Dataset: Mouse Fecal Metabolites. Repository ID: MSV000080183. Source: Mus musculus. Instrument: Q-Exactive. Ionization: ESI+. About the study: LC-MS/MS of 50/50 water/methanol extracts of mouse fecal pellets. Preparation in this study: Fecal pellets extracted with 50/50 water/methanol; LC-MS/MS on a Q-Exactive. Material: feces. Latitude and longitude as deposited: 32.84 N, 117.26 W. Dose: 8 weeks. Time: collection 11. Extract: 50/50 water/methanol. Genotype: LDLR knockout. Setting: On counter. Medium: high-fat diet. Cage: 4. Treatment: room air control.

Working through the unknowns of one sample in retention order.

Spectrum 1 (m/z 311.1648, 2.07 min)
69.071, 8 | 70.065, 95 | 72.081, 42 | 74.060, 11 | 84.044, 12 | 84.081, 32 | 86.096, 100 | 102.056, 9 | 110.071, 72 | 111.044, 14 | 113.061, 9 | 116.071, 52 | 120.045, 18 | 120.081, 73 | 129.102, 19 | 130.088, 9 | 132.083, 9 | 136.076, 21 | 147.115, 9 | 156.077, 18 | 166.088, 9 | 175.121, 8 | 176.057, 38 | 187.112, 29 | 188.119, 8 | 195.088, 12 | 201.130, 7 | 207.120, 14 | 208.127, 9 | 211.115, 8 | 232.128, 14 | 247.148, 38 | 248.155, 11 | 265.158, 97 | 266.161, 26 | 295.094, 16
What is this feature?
Losses from the precursor: CH2O2 to 265.158, CH2O2 + H2O to 247.148. Low-mass fragments fit 120.081 C8H10N+, 116.071 C5H10NO2+, 113.061 C6H9O2+, 102.056 C4H8NO2+, 86.096 C5H12N+, 84.081 C5H10N+, 84.044 C4H6NO+, 74.060 C3H8NO+, 72.081 C4H10N+, 70.065 C4H8N+, 69.071 C5H9+. Often a marker: 120.081 (phenylalanine immonium), 86.096 (leucine or isoleucine immonium), 84.081 (lysine or pipecolate immonium); isomers are possible.

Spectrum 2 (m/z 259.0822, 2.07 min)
70.065, 1 | 72.081, 1 | 84.081, 1 | 86.096, 2 | 107.049, 1 | 110.071, 1 | 120.081, 1 | 129.102, 1 | 130.086, 1 | 147.113, 1 | 170.071, 3 "C10H8N3+ (C2H3NO3 lost)" | 188.082, 13 "C10H10N3O+ (C2HNO2 lost)" | 189.085, 2 | 190.098, 1 | 206.093, 1 | 214.061, 2 "C11H8N3O2+ (CH3NO lost)" | 216.077, 2 "C11H10N3O2+ (HNCO lost)" | 231.086, 1 | 232.071, 14 "C11H10N3O3+ (HCN lost)" | 233.075, 2 | 234.087, 1 | 241.072, 1 "C12H9N4O2+ (H2O lost)" | 259.082, 100 "C12H11N4O3+ (precursor)"
Best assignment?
Ion C12H11N4O3+, likely [M+H]+ of C12H10N4O3; structure open. Class: Pteridines and derivatives.
Ranked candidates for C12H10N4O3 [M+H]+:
- 11-hydroxylumichrome, Cc1cc2nc3[nH]c(=O)[nH]c(=O)c3nc2cc1CO: 0.17
- 8-methoxy-7-methyl-1H-benzo[g]pteridine-2,4-dione, COc1cc2nc3[nH]c(=O)[nH]c(=O)c3nc2cc1C: 0.04
- 8-(hydroxymethyl)-7-methyl-1H-benzo[g]pteridine-2,4-dione, Cc1cc2nc3c(=O)[nH]c(=O)nc-3[nH]c2cc1CO (in silico): 0.03
- something else: 0.76

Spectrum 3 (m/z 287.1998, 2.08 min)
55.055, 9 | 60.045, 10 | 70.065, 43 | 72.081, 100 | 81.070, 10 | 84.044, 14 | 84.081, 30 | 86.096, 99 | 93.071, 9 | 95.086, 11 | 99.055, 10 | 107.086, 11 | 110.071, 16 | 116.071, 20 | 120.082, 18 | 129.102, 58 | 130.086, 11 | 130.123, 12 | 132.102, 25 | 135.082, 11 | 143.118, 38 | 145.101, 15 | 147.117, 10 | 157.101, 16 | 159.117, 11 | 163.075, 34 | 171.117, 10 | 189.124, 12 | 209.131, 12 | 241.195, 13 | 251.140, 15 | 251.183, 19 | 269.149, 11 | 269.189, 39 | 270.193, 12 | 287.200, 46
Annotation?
Losses from the precursor: H2O to 269.189, CH2O2 to 241.195. Low-mass fragments fit 171.117 C13H15+, 159.117 C12H15+, 157.101 C12H13+, 147.117 C11H15+, 145.101 C11H13+, 107.086 C8H11+, 95.086 C7H11+, 93.071 C7H9+, 86.096 C5H12N+, 84.081 C5H10N+, 84.044 C4H6NO+, 81.070 C6H9+, 72.081 C4H10N+, 70.065 C4H8N+, 60.045 C2H6NO+, 55.055 C4H7+. Often a marker: 86.096 (leucine or isoleucine immonium), 84.081 (lysine or pipecolate immonium), 70.065 (proline immonium); isomers are possible.

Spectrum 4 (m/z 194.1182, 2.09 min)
56.965, 2 | 58.066, 17 "C3H8N+ (C8H8O2 lost)" | 69.071, 2 | 70.065, 11 "C4H8N+ (C7H8O2 lost)" | 71.050, 2 | 72.082, 4 "C4H10N+ (C7H6O2 lost)" | 81.070, 3 "C6H9+ (C5H7NO2 lost)" | 84.081, 10 "C5H10N+ (C6H6O2 lost)" | 86.096, 6 "C5H12N+ (C6H4O2 lost)" | 91.055, 4 "C7H7+ (C4H9NO2 lost)" | 93.071, 4 "C7H9+ (C4H7NO2 lost)" | 95.050, 2 | 107.050, 4 "C7H7O+ (C4H9NO lost)" | 107.086, 2 | 110.072, 4 | 121.102, 2 | 133.103, 2 | 135.044, 53 "C8H7O2+ (C3H9N lost)" | 135.082, 2 | 136.049, 4 | 149.061, 3 "C9H9O2+ (C2H7N lost)" | 149.098, 4 | 149.964, 2 | 150.055, 6 "C8H8NO2+ (C3H8 lost)" | 152.072, 3 "C8H10NO2+ (C3H6 lost)" | 164.114, 2 | 172.112, 2 | 174.021, 4 | 183.027, 4 | 192.033, 4 | 194.118, 100 "C11H16NO2+ (precursor)"
Which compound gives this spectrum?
Ion C11H16NO2+, likely [M+H]+ of C11H15NO2; structure open.
Ranked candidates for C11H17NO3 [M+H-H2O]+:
- isoproterenol, CC(C)NCC(O)c1ccc(O)c(O)c1: 0.15
- something else: 0.85

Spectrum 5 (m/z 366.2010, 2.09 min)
56.050, 6 "C3H6N+" | 60.045, 7 "C2H6NO+" | 69.071, 5 "C5H9+" | 70.065, 62 "C4H8N+" | 71.069, 6 | 72.081, 33 "C4H10N+" | 74.060, 12 "C3H8NO+" | 84.044, 15 "C4H6NO+" | 84.081, 17 "C5H10N+" | 86.060, 7 "C4H8NO+" | 86.096, 100 "C5H12N+" | 87.056, 5 "C3H7N2O+" | 88.040, 6 "C3H6NO2+" | 101.072, 14 "C4H9N2O+" | 102.055, 7 "C4H8NO2+" | 110.071, 19 "C5H8N3+" | 116.070, 9 "C5H10NO2+" | 118.086, 7 "C5H12NO2+" | 120.081, 45 "C8H10N+" | 129.102, 14 "C6H13N2O+" | 130.087, 8 "C6H12NO2+" | 136.076, 44 "C8H10NO+" | 147.116, 6 "C11H15+" | 157.134, 41 "C8H17N2O+" | 158.139, 5 | 165.055, 7 "C9H9O3+" | 175.122, 5 "C11H15N2+ (C7H13NO5 lost)" | 176.109, 5 | 182.081, 14 "C9H12NO3+ (C9H16N2O2 lost)" | 185.131, 14 "C14H17+ (C4H11N3O5 lost)" | 207.114, 16 "C11H15N2O2+ (C7H13NO3 lost)" | 221.129, 44 "C12H17N2O2+ (C6H11NO3 lost)" | 222.132, 10 | 249.124, 13 "C13H17N2O3+ (C5H11NO2 lost)" | 331.196, 5 | 349.203, 8
Identity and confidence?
Tentatively Leu-Ala-Tyr, CC(C)CC(N)C(=O)NC(C)C(=O)NC(Cc1ccc(O)cc1)C(=O)O or a related isomer (C18H27N3O5, [M+H]+). Class: Polypeptides.

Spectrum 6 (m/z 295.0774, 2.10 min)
58.995, 11 "C2H3S+" | 70.065, 3 | 72.081, 3 | 84.081, 4 "C5H10N+" | 86.006, 3 | 86.096, 6 "C5H12N+" | 86.990, 11 "C3H3OS+" | 108.011, 35 "C2H6NO2S+ (C8H13NO2S lost)" | 120.081, 3 | 126.022, 52 "C2H8NO3S+ (C8H11NOS lost)" | 136.076, 3 | 142.069, 24 "C7H12NS+ (C3H7NO4S lost)" | 193.994, 8 "C5H8NO3S2+ (C5H11NO lost)" | 212.005, 75 "C5H10NO4S2+ (C5H9N lost)" | 213.007, 6 | 214.000, 4 "C8H8NO2S2+ (C2H11NO2 lost)" | 295.077, 100 "C10H19N2O4S2+ (precursor)"
Annotation?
Ion C10H19N2O4S2+, likely [M+H]+ of C10H18N2O4S2; structure open. Class: Carboxylic acids and derivatives.
Ranked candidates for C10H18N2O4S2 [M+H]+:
- CCC(C)C1=NC(C(=O)NCCS(=O)(=O)O)CS1: 0.48
- something else: 0.52

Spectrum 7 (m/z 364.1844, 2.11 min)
56.050, 6 "C3H6N+" | 60.045, 6 "C2H6NO+" | 70.065, 100 "C4H8N+" | 71.069, 5 | 72.081, 30 "C4H10N+" | 74.060, 12 "C3H8NO+" | 84.044, 14 "C4H6NO+" | 84.081, 12 "C5H10N+" | 86.096, 75 "C5H12N+" | 101.071, 11 "C4H9N2O+" | 102.055, 6 "C4H8NO2+" | 110.071, 14 "C5H8N3+" | 116.071, 15 "C5H10NO2+" | 120.067, 5 | 120.081, 34 "C8H10N+" | 126.024, 5 | 129.102, 12 "C6H13N2O+" | 130.087, 5 "C6H12NO2+" | 132.104, 5 | 136.076, 27 "C8H10NO+" | 157.098, 11 "C7H13N2O2+" | 157.134, 20 "C8H17N2O+" | 166.089, 4 | 171.116, 14 | 173.131, 5 | 185.132, 5 "C14H17+ (C4H9N3O5 lost)" | 199.111, 11 "C14H15O+ (C4H11N3O4 lost)" | 205.103, 6 | 207.113, 13 "C11H15N2O2+ (C7H11NO3 lost)" | 215.144, 5 "C15H19O+ (C3H7N3O4 lost)" | 217.121, 14 | 217.138, 5 | 221.129, 38 "C12H17N2O2+ (C6H9NO3 lost)" | 249.123, 7 "C13H17N2O3+ (C5H9NO2 lost)" | 263.139, 19 "C14H19N2O3+ (C4H7NO2 lost)" | 265.161, 5
Which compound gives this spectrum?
Ion formula probably C18H26N3O5+. A better scan would help confirm this.
Ranked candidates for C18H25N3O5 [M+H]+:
- Thr-Pro-Phe, CC(O)C(N)C(=O)N1CCCC1C(=O)NC(Cc1ccccc1)C(=O)O: 0.39
- something else: 0.61

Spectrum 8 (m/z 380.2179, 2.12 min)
60.045, 8 "C2H6NO+" | 70.065, 41 "C4H8N+" | 72.081, 36 "C4H10N+" | 74.060, 6 "C3H8NO+" | 84.044, 8 "C4H6NO+" | 84.081, 15 "C5H10N+" | 86.096, 100 "C5H12N+" | 87.055, 10 "C3H7N2O+" | 110.071, 87 "C5H8N3+" | 116.071, 11 "C5H10NO2+" | 120.081, 77 "C8H10N+" | 121.084, 5 | 129.102, 14 "C6H13N2O+" | 130.088, 7 | 136.076, 33 "C8H10NO+" | 138.066, 9 "C6H8N3O+" | 147.113, 9 "C6H15N2O2+" | 164.073, 4 | 173.129, 28 "C8H17N2O2+" | 178.087, 6 "C10H12NO2+" | 178.134, 16 "C10H16N3+" | 201.127, 6 "C14H17O+ (C5H13N3O4 lost)" | 215.143, 7 "C15H19O+ (C4H11N3O4 lost)" | 223.108, 38 "C11H15N2O3+ (C8H15NO2 lost)" | 223.155, 51 "C10H23O5+ (C9H7N3 lost)" | 233.165, 27 "C14H21N2O+ (C5H9NO4 lost)" | 235.145, 10 "C13H19N2O2+ (C6H11NO3 lost)" | 244.169, 5 "C16H22NO+ (C3H8N2O4 lost)" | 251.106, 5 "C17H15O2+ (C2H15N3O3 lost)" | 251.150, 44 | 261.160, 5 "C15H21N2O2+ (C4H9NO3 lost)" | 265.159, 16 "C17H19N3+•" | 283.170, 8 | 311.163, 5 | 329.180, 5 | 347.186, 9
Which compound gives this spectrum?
Tentatively Leu-Phe-Thr, CC(C)CC(N)C(=O)NC(Cc1ccccc1)C(=O)NC(C(=O)O)C(C)O or a related isomer (C19H29N3O5, [M+H]+).
Ranked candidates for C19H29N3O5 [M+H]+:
- Ile-Phe-Thr, CCC(C)C(N)C(=O)NC(Cc1ccccc1)C(=O)NC(C(=O)O)C(C)O: 0.11
- Leu-Phe-Thr, CC(C)CC(N)C(=O)NC(Cc1ccccc1)C(=O)NC(C(=O)O)C(C)O: 0.10
- something else: 0.79

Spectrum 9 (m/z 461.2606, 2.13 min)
70.065, 45 "C4H8N+" | 72.081, 34 "C4H10N+" | 74.060, 16 "C3H8NO+" | 84.045, 11 "C4H6NO+" | 84.081, 11 "C5H10N+" | 86.096, 100 "C5H12N+" | 87.100, 8 | 101.072, 6 "C4H9N2O+" | 102.055, 10 "C4H8NO2+" | 104.053, 7 | 110.071, 10 "C5H8N3+" | 116.071, 11 "C5H10NO2+" | 120.081, 9 "C8H10N+" | 129.104, 6 | 132.102, 8 "C6H14NO2+" | 136.076, 9 "C8H10NO+" | 147.077, 7 "C5H11N2O3+" | 150.091, 7 "C9H12NO+" | 164.109, 7 | 173.131, 11 | 183.113, 6 "C9H15N2O2+" | 186.115, 6 | 187.111, 6 "C13H15O+" | 187.145, 8 "C9H19N2O2+" | 197.129, 6 "C10H17N2O2+" | 200.131, 6 | 201.127, 12 "C14H17O+" | 203.106, 15 "C13H15O2+" | 215.139, 17 "C10H19N2O3+" | 229.118, 8 "C10H17N2O4+" | 231.097, 15 "C9H15N2O5+" | 231.170, 7 "C11H23N2O3+" | 233.153, 7 | 243.134, 6 "C11H19N2O4+" | 263.175, 16 "C15H23N2O2+ (C5H14N2O6 lost)" | 408.256, 5
Which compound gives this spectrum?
Ion C20H37N4O8+, likely [M+H]+ of C20H36N4O8; structure open. A better scan would help confirm this.

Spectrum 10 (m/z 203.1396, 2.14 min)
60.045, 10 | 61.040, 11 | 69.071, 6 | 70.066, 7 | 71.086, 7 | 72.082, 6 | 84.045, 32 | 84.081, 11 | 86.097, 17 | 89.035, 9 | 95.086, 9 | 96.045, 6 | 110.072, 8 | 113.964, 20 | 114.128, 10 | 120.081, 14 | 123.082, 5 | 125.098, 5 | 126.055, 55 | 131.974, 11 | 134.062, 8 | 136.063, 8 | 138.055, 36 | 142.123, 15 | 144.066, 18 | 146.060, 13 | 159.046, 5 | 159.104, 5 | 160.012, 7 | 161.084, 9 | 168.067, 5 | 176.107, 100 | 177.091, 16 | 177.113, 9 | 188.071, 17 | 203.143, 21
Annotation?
Ion formula probably C9H19N2O3+. Much of the strong signal is not assigned to this ion.

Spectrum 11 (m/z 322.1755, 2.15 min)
70.065, 15 "C4H8N+" | 72.081, 28 "C4H10N+" | 74.060, 3 | 84.044, 3 | 84.081, 6 "C5H10N+" | 86.096, 19 "C5H12N+" | 110.072, 4 "C5H8N3+" | 118.086, 5 "C5H12NO2+" | 120.081, 41 "C8H10N+" | 121.084, 5 | 124.076, 100 "C7H10NO+ (C9H14N2O3 lost)" | 125.079, 5 | 129.102, 6 "C6H13N2O+ (C10H11NO3 lost)" | 136.076, 4 | 138.092, 5 "C8H12NO+ (C8H12N2O3 lost)" | 157.099, 4 | 166.086, 7 "C9H12NO2+ (C7H12N2O2 lost)" | 177.102, 34 "C10H13N2O+ (C6H11NO3 lost)" | 178.106, 5 | 181.097, 11 "C9H13N2O2+ (C7H11NO2 lost)" | 205.098, 6 "C11H13N2O2+ (C5H11NO2 lost)" | 223.108, 4 "C11H15N2O3+ (C5H9NO lost)" | 269.190, 3 | 287.200, 4 | 305.210, 3
Best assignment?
Ion C16H24N3O4+, likely [M+H]+ of C16H23N3O4; structure open. A better scan would help confirm this.

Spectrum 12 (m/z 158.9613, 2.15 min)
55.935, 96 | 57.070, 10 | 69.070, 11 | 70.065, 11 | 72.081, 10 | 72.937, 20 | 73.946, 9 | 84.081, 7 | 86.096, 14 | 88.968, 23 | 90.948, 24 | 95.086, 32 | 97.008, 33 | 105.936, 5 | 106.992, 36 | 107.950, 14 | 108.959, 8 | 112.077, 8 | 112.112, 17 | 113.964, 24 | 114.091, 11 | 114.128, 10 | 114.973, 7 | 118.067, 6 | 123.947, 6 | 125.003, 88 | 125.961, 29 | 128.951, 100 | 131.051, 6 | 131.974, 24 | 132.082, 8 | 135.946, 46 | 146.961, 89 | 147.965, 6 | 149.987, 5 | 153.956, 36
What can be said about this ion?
Reads as inorganic or metal-containing ion.

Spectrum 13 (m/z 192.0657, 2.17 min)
133.101, 5 | 135.044, 5 "C8H7O2+ (C2H3NO lost)" | 146.060, 100 "C9H8NO+ (CH2O2 lost)" | 147.064, 13 | 174.055, 8 "C10H8NO2+ (H2O lost)"
Best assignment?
[M+H]+ of C10H9NO3; best candidate, uncertain: 5-hydroxyindole-3-acetic acid, O=C(O)Cc1c[nH]c2ccc(O)cc12.
Ranked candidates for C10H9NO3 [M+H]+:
- 5-hydroxyindole-3-acetic acid, O=C(O)Cc1c[nH]c2ccc(O)cc12: 0.55
- (2-oxo-2,3-dihydro-1H-indol-3-yl)acetic acid, O=C(O)CC1C(O)=Nc2ccccc21: 0.07
- something else: 0.38

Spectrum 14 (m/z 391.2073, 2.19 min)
56.050, 5 "C3H6N+" | 57.070, 11 "C4H9+" | 70.065, 85 "C4H8N+" | 71.086, 15 "C5H11+" | 72.081, 14 "C4H10N+" | 81.034, 6 "C5H5O+" | 84.044, 5 "C4H6NO+" | 84.081, 17 "C5H10N+" | 85.028, 4 | 86.096, 28 "C5H12N+" | 104.053, 9 | 110.071, 4 | 112.076, 100 "C6H10NO+" | 113.079, 8 | 116.071, 13 "C5H10NO2+" | 120.081, 19 "C8H10N+" | 129.102, 5 "C6H13N2O+" | 136.076, 16 "C8H10NO+" | 149.023, 100 "C8H5O3+" | 150.027, 10 | 167.034, 12 "C8H7O4+" | 183.150, 6 "C10H19N2O+" | 196.097, 5 "C10H14NO3+ (C7H17NO5 lost)" | 214.107, 5 "C10H16NO4+ (C7H15NO4 lost)" | 225.159, 4 | 229.154, 52 "C11H21N2O3+ (C6H10O5 lost)" | 230.158, 6 | 232.118, 11 "C10H18NO5+ (C7H13NO3 lost)" | 233.128, 5 | 263.140, 5 "C14H19N2O3+ (C3H12O5 lost)" | 271.165, 55 "C13H23N2O4+ (C4H8O4 lost)" | 272.168, 10 | 279.133, 11 "C14H19N2O4+ (C3H12O4 lost)" | 355.186, 32 "C17H27N2O6+ (2 H2O lost)" | 356.189, 7 | 391.203, 8
What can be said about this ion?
Ion C17H31N2O8+, likely [M+H]+ of C17H30N2O8; structure open. Class: Carboxylic acids and derivatives.

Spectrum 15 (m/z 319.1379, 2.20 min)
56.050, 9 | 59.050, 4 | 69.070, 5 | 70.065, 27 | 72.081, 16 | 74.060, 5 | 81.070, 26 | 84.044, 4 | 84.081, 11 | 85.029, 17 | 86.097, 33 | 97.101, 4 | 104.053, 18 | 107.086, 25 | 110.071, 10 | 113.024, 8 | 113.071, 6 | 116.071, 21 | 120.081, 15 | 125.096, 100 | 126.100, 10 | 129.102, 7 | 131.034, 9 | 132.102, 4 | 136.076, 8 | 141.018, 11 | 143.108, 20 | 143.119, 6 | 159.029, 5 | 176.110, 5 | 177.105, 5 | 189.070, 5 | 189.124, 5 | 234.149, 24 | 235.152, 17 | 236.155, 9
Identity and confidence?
Low-mass fragments fit 120.081 C8H10N+, 116.071 C5H10NO2+, 113.071 C5H9N2O+, 113.024 C5H5O3+, 107.086 C8H11+, 86.097 C5H12N+, 85.029 C4H5O2+, 84.081 C5H10N+, 81.070 C6H9+, 74.060 C3H8NO+, 72.081 C4H10N+, 70.065 C4H8N+, 56.050 C3H6N+. Often a marker: 86.097 (leucine or isoleucine immonium), 70.065 (proline immonium); isomers are possible.

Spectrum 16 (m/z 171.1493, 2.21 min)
55.055, 13 "C4H7+ (C5H12N2O lost)" | 60.045, 5 "C2H6NO+ (C7H13N lost)" | 67.055, 5 "C5H7+ (C4H12N2O lost)" | 69.070, 12 "C5H9+ (C4H10N2O lost)" | 70.066, 7 "C4H8N+ (C5H11NO lost)" | 71.050, 3 | 72.045, 60 "C3H6NO+ (C6H13N lost)" | 72.081, 10 "C4H10N+ (C5H9NO lost)" | 75.055, 9 "C2H7N2O+ (C7H12 lost)" | 83.086, 22 "C6H11+ (C3H8N2O lost)" | 84.081, 6 "C5H10N+ (C4H9NO lost)" | 86.096, 46 "C5H12N+ (C4H7NO lost)" | 89.071, 97 "C3H9N2O+ (C6H10 lost)" | 93.071, 7 "C7H9+ (C2H10N2O lost)" | 95.086, 9 "C7H11+ (C2H8N2O lost)" | 107.086, 9 "C8H11+ (CH8N2O lost)" | 109.102, 6 | 111.045, 5 | 111.081, 17 "C7H11O+ (C2H8N2 lost)" | 112.077, 5 | 122.019, 13 | 125.096, 14 "C8H13O+ (CH6N2 lost)" | 125.962, 4 | 130.123, 16 "C7H16NO+ (C2H3N lost)" | 130.967, 9 | 143.118, 11 "C7H15N2O+ (C2H4 lost)" | 148.977, 27 | 150.014, 24 | 153.092, 4 | 171.149, 100 "C9H19N2O+ (precursor)"
Identity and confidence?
[M+H]+ of C9H18N2O; best candidate, uncertain: 3-Cyclohexyl-1,1-dimethylurea, CN(C)C(=O)NC1CCCCC1.
Ranked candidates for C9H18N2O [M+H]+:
- 3-Cyclohexyl-1,1-dimethylurea, CN(C)C(=O)NC1CCCCC1: 0.59
- something else: 0.41
